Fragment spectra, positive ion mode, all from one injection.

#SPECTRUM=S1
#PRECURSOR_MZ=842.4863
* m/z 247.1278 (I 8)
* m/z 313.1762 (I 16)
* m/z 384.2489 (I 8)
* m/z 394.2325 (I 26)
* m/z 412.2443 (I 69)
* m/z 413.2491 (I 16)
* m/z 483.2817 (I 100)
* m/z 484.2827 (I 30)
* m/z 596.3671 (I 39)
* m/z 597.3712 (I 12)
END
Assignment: Best ion formula, uncertain: C39H68N7O13+. Retention time: 346 s.
Annotated peaks: 313.1762: C15H25N2O5+; 384.2489: C19H34N3O5+; 412.2443: C20H34N3O6+

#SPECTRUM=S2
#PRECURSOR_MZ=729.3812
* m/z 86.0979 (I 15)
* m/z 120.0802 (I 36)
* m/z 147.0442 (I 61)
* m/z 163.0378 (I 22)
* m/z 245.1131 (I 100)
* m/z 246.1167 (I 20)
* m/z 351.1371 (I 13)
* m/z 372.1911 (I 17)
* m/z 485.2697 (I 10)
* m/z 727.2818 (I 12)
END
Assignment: Ion C36H53N6O10+, likely [M+H]+ of C36H52N6O10; structure open. Retention time: 282 s.
Annotated peaks: 120.0802: C8H10N+; 147.0442: C9H7O2+; 245.1131: C10H17N2O5+; 372.1911: C20H26N3O4+; 485.2697: C32H37O4+

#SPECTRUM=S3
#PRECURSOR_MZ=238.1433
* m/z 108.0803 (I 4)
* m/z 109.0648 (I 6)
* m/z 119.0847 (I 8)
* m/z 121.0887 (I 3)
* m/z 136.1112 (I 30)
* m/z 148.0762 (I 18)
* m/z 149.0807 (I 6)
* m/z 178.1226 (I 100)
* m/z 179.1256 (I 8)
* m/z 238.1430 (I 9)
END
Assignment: Ion C13H20NO3+, likely [M+H]+ of C13H19NO3; structure open. Retention time: 324 s.
Annotated peaks: 109.0648: C7H9O+; 119.0847: C9H11+; 136.1112: C9H14N+; 148.0762: C9H10NO+; 178.1226: C11H16NO+; 238.1430: C13H20NO3+ precursor

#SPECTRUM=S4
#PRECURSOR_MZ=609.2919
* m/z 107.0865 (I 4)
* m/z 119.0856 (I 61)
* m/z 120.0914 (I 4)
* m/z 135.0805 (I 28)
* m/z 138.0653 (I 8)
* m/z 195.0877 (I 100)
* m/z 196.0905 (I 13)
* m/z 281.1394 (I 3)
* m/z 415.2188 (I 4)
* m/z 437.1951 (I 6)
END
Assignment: Fragments with one fitting formula: 135.0805 C9H11O+, 119.0856 C9H11+. Retention time: 377 s.

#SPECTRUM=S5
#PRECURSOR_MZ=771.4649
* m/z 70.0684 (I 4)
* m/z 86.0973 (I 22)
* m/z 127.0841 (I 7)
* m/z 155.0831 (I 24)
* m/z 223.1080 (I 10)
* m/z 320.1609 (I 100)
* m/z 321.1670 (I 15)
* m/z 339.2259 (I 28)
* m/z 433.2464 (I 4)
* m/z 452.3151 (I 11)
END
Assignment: Best ion formula, uncertain: C40H63N6O9+. Retention time: 398 s.
Annotated peaks: 86.0973: C5H12N+; 223.1080: C11H15N2O3+; 320.1609: C16H22N3O4+

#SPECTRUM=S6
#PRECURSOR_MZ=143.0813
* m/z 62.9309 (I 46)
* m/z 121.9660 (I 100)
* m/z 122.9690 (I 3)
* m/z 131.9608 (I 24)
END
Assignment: Best ion formula, uncertain: C6H11N2O2+. Some main peaks are unassigned, so the spectrum may be mixed. Retention time: 786 s.

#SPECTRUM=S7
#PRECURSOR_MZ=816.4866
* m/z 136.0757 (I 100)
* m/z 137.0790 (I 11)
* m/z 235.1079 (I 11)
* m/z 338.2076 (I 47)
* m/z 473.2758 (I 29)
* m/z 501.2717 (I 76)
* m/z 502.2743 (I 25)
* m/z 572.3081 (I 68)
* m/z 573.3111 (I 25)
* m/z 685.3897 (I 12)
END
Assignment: Ion C41H66N7O10+, likely [M+H]+ of C41H65N7O10; structure open. Retention time: 327 s.
Annotated peaks: 136.0757: C8H10NO+; 235.1079: C12H15N2O3+; 338.2076: C17H28N3O4+; 501.2717: C26H37N4O6+; 572.3081: C29H42N5O7+

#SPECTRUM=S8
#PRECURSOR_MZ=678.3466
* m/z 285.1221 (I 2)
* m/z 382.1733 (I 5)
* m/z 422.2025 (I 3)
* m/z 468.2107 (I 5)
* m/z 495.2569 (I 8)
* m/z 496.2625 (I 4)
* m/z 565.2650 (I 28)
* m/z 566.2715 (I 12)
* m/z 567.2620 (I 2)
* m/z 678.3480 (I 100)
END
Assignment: Best ion formula, uncertain: C34H49N5NaO8+. Retention time: 344 s.
Annotated peaks: 495.2569: C25H36N4NaO5+; 496.2625: C22H39N3NaO8+; 678.3480: C34H49N5NaO8+ precursor

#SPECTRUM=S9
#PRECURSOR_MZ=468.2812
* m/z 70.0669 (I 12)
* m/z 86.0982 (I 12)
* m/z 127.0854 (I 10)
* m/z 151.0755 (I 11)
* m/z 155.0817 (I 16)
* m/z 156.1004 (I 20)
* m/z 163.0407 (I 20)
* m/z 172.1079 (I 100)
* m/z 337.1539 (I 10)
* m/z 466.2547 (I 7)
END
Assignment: Fragments with one fitting formula: 172.1079 C7H14N3O2+, 155.0817 C7H11N2O2+, 151.0755 C9H11O2+. Retention time: 269 s.

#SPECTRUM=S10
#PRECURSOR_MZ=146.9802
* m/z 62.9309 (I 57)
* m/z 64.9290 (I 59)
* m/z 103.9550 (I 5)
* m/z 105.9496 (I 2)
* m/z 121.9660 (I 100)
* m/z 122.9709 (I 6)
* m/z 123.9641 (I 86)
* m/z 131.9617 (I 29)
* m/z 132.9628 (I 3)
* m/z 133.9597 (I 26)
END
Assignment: Reads as inorganic or metal-containing ion. Retention time: 787 s.

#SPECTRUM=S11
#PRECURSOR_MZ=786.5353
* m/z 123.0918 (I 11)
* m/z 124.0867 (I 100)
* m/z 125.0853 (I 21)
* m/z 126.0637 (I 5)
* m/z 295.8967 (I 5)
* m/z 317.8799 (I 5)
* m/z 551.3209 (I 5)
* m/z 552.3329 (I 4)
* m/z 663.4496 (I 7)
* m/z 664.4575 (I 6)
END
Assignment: Fragments with one fitting formula: 124.0867 C6H10N3+, 123.0918 C7H11N2+. Retention time: 706 s.

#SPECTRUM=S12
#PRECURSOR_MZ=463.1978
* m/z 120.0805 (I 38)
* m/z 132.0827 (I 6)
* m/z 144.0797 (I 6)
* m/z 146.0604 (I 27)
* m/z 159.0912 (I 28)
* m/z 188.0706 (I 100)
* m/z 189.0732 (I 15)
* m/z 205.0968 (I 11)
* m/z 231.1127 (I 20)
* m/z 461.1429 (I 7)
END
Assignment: Ion C25H27N4O5+, likely [M+H]+ of C25H26N4O5; structure open. Likely class: Carboxylic acids and derivatives. Retention time: 272 s.
Annotated peaks: 120.0805: C8H10N+; 146.0604: C9H8NO+; 159.0912: C10H11N2+; 188.0706: C11H10NO2+; 205.0968: C11H13N2O2+; 231.1127: C13H15N2O2+
Chance of each structure for C25H26N4O5 [M+H]+: 0.18 O=C1CCC(C(=O)NC(Cc2ccccc2)C(=O)NC(Cc2c[nH]c3ccccc23)C(=O)O)N1 (in silico); 0.10 O=C(CCC1NC(=O)C(Cc2ccccc2)NC1=O)NC(Cc1c[nH]c2ccccc12)C(=O)O; 0.72 something else

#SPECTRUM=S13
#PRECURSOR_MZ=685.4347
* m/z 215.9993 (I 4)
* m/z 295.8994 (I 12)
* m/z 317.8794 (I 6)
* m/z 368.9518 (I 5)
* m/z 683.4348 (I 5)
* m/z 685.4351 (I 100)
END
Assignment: Ion formula C42H63NaO4P+; adduct and structure open. This ion alone may not settle the call. Retention time: 701 s.

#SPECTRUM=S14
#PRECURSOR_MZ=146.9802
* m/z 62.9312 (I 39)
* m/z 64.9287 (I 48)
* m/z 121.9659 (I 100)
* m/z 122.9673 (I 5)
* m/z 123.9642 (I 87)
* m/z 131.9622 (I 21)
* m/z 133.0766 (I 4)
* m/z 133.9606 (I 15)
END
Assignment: Reads as inorganic or metal-containing ion. Retention time: 711 s.

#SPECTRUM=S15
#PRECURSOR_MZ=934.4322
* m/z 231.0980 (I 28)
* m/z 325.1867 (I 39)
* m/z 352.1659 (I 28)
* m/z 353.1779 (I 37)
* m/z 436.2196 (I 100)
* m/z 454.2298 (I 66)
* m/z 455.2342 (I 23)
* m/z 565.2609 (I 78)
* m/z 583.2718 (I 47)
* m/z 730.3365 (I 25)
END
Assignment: Best ion formula, uncertain: C45H60N9O13+. Retention time: 288 s.
Annotated peaks: 231.0980: C9H15N2O5+; 352.1659: C20H22N3O3+; 353.1779: C11H25N6O7+; 583.2718: C25H39N6O10+; 730.3365: C29H48N9O13+

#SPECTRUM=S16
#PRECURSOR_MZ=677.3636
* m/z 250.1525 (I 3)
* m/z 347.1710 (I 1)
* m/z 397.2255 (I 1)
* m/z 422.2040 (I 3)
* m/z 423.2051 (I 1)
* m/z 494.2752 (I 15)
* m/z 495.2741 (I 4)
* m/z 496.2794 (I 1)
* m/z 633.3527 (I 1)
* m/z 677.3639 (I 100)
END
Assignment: Best ion formula, uncertain: C34H50N6NaO7+. Retention time: 329 s.
Annotated peaks: 250.1525: C11H21N3NaO2+; 347.1710: C17H23N4O4+; 397.2255: C25H30N2NaO+; 677.3639: C34H50N6NaO7+ precursor

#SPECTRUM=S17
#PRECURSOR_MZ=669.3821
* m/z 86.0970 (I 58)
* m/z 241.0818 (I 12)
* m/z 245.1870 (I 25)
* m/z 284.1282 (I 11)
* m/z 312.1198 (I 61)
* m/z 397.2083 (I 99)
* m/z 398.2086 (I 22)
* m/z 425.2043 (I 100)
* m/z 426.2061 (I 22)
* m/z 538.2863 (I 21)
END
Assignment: Ion C31H53N6O10+, likely [M+H]+ of C31H52N6O10; structure open. Retention time: 277 s.
Annotated peaks: 86.0970: C5H12N+; 241.0818: C10H13N2O5+; 245.1870: C12H25N2O3+; 284.1282: C17H18NO3+; 312.1198: C13H18N3O6+; 398.2086: C24H30O5+•; 425.2043: C19H29N4O7+; 538.2863: C25H40N5O8+

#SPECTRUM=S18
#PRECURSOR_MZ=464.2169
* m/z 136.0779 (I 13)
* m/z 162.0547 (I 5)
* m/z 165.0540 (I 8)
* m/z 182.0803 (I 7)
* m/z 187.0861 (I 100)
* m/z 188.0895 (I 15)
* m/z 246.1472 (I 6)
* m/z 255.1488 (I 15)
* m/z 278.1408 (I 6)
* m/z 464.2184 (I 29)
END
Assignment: Ion C26H30N3O5+, likely [M+H]+ of C26H29N3O5; structure open. Likely class: Carboxylic acids and derivatives. Retention time: 352 s.
Annotated peaks: 162.0547: C9H8NO2+; 165.0540: C9H9O3+; 187.0861: C11H11N2O+; 255.1488: C16H19N2O+; 464.2184: C26H30N3O5+ precursor

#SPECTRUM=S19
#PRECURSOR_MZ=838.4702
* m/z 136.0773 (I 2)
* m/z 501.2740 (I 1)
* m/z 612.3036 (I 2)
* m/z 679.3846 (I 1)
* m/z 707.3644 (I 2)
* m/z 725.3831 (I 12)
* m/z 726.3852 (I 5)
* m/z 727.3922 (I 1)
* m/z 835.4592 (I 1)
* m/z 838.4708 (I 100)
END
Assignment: Ion C41H65N7NaO10+, likely [M+Na]+ of C41H65N7O10; structure open. Retention time: 328 s.
Annotated peaks: 612.3036: C31H42N5O8+; 725.3831: C35H54N6NaO9+; 727.3922: C38H55N4O10+; 838.4708: C41H65N7NaO10+ precursor

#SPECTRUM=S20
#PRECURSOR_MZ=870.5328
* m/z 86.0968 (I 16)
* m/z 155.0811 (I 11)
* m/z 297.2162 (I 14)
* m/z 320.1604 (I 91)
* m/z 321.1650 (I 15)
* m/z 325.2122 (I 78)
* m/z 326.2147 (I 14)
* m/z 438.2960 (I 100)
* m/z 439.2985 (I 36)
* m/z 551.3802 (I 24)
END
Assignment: Best ion formula, uncertain: C45H72N7O10+. Retention time: 403 s.
Annotated peaks: 86.0968: C5H12N+; 155.0811: C7H11N2O2+; 297.2162: C14H27N5O2+•; 320.1604: C16H22N3O4+; 325.2122: C17H29N2O4+; 438.2960: C23H40N3O5+

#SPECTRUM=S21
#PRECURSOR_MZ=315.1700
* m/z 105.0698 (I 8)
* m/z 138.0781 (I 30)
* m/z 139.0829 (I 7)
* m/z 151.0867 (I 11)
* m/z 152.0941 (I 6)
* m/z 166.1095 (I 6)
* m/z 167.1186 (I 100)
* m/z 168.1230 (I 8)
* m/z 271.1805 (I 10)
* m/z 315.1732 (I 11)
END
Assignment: Best ion formula, uncertain: C18H23N2O3+. Retention time: 337 s.
Annotated peaks: 105.0698: C8H9+; 138.0781: C7H10N2O+•; 151.0867: C8H11N2O+; 167.1186: C9H15N2O+; 271.1805: C17H23N2O+; 315.1732: C18H23N2O3+ precursor

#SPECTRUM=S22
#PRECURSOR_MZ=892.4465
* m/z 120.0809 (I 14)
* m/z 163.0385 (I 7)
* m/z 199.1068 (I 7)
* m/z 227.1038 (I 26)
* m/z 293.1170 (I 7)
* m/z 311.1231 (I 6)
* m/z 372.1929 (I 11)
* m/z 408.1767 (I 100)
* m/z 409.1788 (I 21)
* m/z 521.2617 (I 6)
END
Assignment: Ion C45H62N7O12+, likely [M+H]+ of C45H61N7O12; structure open. Retention time: 291 s.
Annotated peaks: 120.0809: C8H10N+; 293.1170: C19H17O3+; 311.1231: C14H19N2O6+; 408.1767: C19H26N3O7+; 521.2617: C25H37N4O8+

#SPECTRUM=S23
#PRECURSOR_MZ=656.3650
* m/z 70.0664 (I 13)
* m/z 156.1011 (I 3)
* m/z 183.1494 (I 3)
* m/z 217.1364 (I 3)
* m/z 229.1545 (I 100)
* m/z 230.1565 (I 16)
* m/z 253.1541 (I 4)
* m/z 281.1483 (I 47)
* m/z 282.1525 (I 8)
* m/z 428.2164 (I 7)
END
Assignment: Best ion formula, uncertain: C34H50N5O8+. Retention time: 344 s.
Annotated peaks: 229.1545: C11H21N2O3+; 281.1483: C12H19N5O3+•

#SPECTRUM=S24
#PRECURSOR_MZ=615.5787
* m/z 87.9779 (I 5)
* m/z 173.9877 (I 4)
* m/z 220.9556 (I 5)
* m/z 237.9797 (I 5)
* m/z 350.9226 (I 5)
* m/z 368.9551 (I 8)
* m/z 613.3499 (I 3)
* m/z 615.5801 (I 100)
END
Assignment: Reads as inorganic or metal-containing ion. Retention time: 715 s.

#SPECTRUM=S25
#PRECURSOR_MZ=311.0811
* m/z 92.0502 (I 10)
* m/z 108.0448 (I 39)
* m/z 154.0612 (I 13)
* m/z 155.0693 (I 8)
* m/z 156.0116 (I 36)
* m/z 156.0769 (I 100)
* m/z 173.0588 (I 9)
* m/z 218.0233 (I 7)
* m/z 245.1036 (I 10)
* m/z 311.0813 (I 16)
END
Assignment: [M+H]+ of C12H14N4O4S, probably Sulfadimethoxine, COc1cc(NS(=O)(=O)c2ccc(N)cc2)nc(OC)n1. Retention time: 260 s.
Annotated peaks: 92.0502: C6H6N+ from *c1ccc(N)cc1; 108.0448: C6H6NO+; 154.0612: C6H8N3O2+ from *Nc1cc(OC)nc(OC)n1; 156.0116: C6H6NO2S+ from *S(=O)(=O)c1ccc(N)cc1; 156.0769: C6H10N3O2+ from *Nc1cc(OC)nc(OC)n1; 218.0233: C6H8N3O4S+ from *S(=O)(=O)Nc1cc(OC)nc(OC)n1; 245.1036: C12H13N4O2+; 311.0813: C12H15N4O4S+ precursor
Chance of each structure for C12H14N4O4S [M+H]+: 0.79 Sulfadimethoxine, COc1cc(NS(=O)(=O)c2ccc(N)cc2)nc(OC)n1; 0.09 sulphamoprine, COc1cc(OC)nc(NS(=O)(=O)c2ccc(N)cc2)n1; 0.05 Sulfadoxine, COc1ncnc(NS(=O)(=O)c2ccc(N)cc2)c1OC; 0.07 something else

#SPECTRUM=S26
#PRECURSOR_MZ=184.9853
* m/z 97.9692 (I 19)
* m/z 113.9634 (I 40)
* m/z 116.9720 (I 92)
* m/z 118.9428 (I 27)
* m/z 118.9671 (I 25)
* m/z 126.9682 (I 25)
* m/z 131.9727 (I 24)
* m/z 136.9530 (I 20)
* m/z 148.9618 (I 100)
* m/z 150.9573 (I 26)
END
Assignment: Reads as inorganic or metal-containing ion. Retention time: 796 s.

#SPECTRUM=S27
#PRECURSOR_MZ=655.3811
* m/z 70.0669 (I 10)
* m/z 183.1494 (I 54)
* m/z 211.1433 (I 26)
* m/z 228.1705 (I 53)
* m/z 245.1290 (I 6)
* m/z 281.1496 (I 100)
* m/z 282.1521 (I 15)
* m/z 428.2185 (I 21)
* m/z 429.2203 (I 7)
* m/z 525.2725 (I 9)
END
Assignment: Ion C34H51N6O7+, likely [M+H]+ of C34H50N6O7; structure open. Retention time: 329 s.
Annotated peaks: 183.1494: C10H19N2O+; 228.1705: C11H22N3O2+; 245.1290: C14H17N2O2+; 281.1496: C14H21N2O4+; 428.2185: C23H30N3O5+

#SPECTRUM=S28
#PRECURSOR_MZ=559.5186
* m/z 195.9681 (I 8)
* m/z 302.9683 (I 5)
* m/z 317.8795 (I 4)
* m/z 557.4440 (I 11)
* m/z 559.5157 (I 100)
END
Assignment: Ion formula C34H68N2NaO2+; adduct and structure open. This ion alone may not settle the call. Retention time: 715 s.

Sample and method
Source given for the study: food metagenome
MS platform: maXis
Extract: ethanol
Material: coffee
Method: C18 reversed-phase UHPLC, maXis Impact, positive mode
Dataset: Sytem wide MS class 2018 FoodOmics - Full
